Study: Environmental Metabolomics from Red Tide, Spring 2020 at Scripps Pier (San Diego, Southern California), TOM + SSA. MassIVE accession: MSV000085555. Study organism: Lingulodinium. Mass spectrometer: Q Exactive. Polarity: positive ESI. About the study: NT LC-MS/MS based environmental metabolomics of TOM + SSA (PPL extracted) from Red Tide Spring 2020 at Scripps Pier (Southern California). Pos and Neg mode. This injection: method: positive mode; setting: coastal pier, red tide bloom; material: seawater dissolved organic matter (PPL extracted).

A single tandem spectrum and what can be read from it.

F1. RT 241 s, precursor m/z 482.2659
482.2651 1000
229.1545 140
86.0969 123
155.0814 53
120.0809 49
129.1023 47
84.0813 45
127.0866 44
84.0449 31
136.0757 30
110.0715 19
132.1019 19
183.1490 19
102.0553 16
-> By mass alone: 155.0814 C7H11N2O2+, 136.0757 C8H10NO+, 132.1019 C6H14NO2+, 129.1023 C6H13N2O+, 127.0866 C6H11N2O+, 110.0715 C5H8N3+, 102.0553 C4H8NO2+, 86.0969 C5H12N+, 84.0813 C5H10N+, 84.0449 C4H6NO+. Formula: undetermined. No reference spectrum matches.
